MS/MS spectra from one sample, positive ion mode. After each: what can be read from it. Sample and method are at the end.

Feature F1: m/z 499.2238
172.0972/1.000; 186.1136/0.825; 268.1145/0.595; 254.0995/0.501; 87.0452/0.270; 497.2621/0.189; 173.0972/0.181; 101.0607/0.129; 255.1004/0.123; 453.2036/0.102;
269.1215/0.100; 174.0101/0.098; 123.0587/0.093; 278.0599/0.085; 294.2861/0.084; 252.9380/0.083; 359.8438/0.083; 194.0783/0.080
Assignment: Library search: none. No confident formula. By mass alone: 172.0972 C8H14NO3+. RT 194 s.

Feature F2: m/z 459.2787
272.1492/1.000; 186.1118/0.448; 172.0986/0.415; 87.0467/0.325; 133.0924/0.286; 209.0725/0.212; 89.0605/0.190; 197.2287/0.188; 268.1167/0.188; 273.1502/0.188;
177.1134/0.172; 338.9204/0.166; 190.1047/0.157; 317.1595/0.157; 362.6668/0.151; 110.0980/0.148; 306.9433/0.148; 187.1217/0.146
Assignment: Tentative composition C20H43O11+. This spectrum alone may not be enough to confirm it. Some main peaks are unassigned, so the spectrum may be mixed. RT 199 s.

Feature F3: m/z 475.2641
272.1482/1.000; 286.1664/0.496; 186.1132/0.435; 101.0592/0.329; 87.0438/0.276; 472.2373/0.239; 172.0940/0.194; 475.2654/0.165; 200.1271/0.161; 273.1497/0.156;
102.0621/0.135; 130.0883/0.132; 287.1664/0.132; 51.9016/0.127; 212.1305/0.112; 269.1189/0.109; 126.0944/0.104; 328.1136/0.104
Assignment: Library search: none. No confident formula. By mass alone: 87.0438 C4H7O2+. RT 217 s.

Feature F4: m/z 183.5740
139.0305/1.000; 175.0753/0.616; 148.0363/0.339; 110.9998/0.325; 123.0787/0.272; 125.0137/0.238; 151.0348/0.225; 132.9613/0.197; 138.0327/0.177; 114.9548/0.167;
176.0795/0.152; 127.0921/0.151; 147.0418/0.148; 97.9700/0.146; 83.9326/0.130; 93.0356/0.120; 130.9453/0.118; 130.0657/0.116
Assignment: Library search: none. No confident formula. RT 234 s.

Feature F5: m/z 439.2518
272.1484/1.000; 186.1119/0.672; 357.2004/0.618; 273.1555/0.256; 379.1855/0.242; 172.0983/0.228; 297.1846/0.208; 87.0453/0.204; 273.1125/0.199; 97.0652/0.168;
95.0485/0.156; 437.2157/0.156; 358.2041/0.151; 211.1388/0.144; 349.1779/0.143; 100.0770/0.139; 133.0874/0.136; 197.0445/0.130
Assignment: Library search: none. No confident formula. By mass alone: 97.0652 C6H9O+. RT 235 s.

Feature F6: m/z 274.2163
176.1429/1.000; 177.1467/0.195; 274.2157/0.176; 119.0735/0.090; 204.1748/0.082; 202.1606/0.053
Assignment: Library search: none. Tentative formulas, best first: C18H28NO+, score 0.55. Top candidate: [M+H]+ of C18H27NO. Assuming C18H28NO+: fragments: 204.1748 C14H22N+, 176.1429 C12H18N+. RT 261 s.

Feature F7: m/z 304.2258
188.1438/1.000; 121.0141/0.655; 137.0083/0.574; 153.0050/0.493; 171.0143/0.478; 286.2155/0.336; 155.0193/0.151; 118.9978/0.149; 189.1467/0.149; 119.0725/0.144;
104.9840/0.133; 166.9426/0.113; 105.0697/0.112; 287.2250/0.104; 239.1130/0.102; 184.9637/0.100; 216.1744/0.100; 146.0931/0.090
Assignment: Tentative composition C19H30NO2+. Some main peaks are unassigned, so the spectrum may be mixed. RT 269 s.

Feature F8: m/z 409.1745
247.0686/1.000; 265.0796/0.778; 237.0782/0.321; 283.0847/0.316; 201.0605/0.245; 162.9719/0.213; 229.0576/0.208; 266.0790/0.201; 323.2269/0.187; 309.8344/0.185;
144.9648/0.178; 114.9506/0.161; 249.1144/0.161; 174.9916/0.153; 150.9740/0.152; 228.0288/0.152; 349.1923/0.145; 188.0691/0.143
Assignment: [M+Na]+ of C21H26N2O5; best candidate, uncertain: Olodaterol, COc1ccc(CC(C)(C)NCC(O)c2cc(O)cc3c2OCC(=O)N3)cc1. Estimated probability 0.58. RT 274 s.
Fragment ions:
  283.0847 = C16H13NO4+•
  266.0790 = C14H13NNaO3+
  265.0796 = C10H14N2NaO5+
  249.1144 = C17H15NO+•
  247.0686 = C10H12N2NaO4+
  237.0782 = C15H11NO2+•
  229.0576 = C10H10N2NaO3+
  188.0691 = C9H11NNaO2+
  150.9740 = C3N2NaO4+

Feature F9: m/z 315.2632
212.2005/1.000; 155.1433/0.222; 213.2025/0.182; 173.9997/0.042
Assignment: Tentative composition C17H35N2O3+. A better scan would help confirm this. Estimated probability 0.79. RT 282 s.
Fragment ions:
  212.2005 = C13H26NO+
  155.1433 = C10H19O+
Structure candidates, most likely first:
  2-[3-(decanoylamino)propyl-dimethylazaniumyl]acetate, CCCCCCCCCC(=O)NCCC[N+](C)(C)CC(=O)[O-] as [M+H]+ (28%)
  carboxymethyl-[3-(decanoylamino)propyl]-dimethylazanium, CCCCCCCCCC(=O)NCCC[N+](C)(C)CC(=O)O as [M]+ (5%)
  CCCCCC(CCC)C(=O)NCCC[N+](C)(C)CC(=O)O as [M]+ (3%)
  not listed (64%)

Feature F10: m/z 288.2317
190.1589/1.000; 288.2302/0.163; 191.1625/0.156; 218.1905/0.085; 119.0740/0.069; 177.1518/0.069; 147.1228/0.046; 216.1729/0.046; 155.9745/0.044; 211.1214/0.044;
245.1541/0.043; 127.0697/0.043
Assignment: Likely formula C19H29NO ([M+H]+, ion C19H30NO+). Estimated probability 0.77. RT 288 s.
Fragment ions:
  288.2302 = C19H30NO+ (precursor)
  218.1905 = C15H24N+ (C4H6O lost)
  190.1589 = C13H20N+ (C6H10O lost)

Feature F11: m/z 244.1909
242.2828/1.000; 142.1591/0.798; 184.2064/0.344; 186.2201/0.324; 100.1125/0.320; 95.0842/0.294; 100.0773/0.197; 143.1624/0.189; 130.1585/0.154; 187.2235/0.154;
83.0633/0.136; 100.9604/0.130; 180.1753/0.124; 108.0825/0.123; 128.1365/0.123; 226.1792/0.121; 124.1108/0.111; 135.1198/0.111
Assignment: Tentative composition C13H26NO3+. RT 290 s.

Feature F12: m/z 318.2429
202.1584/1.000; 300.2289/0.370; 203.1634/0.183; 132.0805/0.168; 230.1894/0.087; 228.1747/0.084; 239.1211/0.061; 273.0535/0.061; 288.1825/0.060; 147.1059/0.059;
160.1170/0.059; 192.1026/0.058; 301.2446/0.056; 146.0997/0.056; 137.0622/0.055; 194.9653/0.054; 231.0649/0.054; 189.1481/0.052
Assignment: Likely formula C20H31NO2 ([M+H]+, ion C20H32NO2+). Estimated probability 0.78. RT 293 s.
Fragment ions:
  230.1894 = C16H24N+ (C4H8O2 lost)
  228.1747 = C16H22N+ (C4H10O2 lost)
  202.1584 = C14H20N+
  192.1026 = C11H14NO2+
  132.0805 = C9H10N+

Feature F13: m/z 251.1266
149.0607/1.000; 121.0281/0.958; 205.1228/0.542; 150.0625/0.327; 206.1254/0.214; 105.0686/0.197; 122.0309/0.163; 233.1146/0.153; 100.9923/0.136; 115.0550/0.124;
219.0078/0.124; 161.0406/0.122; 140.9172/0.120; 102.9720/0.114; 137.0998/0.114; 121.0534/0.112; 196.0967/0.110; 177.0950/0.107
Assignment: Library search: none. No confident formula. Precursor loses C6H10O4 to 105.0686. By mass alone: 115.0550 C9H7+. RT 303 s.

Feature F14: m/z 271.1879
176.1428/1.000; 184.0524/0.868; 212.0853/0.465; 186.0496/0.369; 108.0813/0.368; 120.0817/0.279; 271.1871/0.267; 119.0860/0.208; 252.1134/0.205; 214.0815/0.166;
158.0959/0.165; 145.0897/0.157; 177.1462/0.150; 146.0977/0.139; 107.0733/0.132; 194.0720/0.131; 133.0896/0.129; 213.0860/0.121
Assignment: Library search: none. No confident formula. By mass alone: 108.0813 C7H10N+. RT 307 s.

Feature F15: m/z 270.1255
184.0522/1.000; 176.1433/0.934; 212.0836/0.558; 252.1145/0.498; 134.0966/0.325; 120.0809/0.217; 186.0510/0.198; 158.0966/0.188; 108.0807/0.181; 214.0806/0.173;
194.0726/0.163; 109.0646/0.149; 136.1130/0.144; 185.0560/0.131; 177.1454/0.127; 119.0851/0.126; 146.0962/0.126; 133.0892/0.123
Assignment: [M+H]+ of C14H20ClNO2; best candidate, uncertain: CCc1cccc(C)c1N(C(=O)CCl)C(C)CO. Class: Benzene and substituted derivatives. Estimated probability 0.60. RT 309 s.
Fragment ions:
  252.1145 = C14H19ClNO+ (H2O lost)
  212.0836 = C11H15ClNO+ (C3H6O lost)
  194.0726 = C11H13ClN+ (C3H8O2 lost)
  184.0522 = C9H11ClNO+ (C5H10O lost)
  176.1433 = C12H18N+ (C2H3ClO2 lost)
  158.0966 = C11H12N+
  146.0962 = C10H12N+
  136.1130 = C9H14N+
  134.0966 = C9H12N+
  133.0892 = C9H11N+•
  120.0809 = C8H10N+
  119.0851 = C9H11+
  109.0646 = C7H9O+
  108.0807 = C7H10N+
Structure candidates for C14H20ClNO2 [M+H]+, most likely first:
  CCc1cccc(C)c1N(C(=O)CCl)C(C)CO (60%)
  not listed (40%)

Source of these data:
Sample origin: Rattus norvegicus
Mass spectrometer: maXis
Sample metadata: blank injection
Material: feces
Method: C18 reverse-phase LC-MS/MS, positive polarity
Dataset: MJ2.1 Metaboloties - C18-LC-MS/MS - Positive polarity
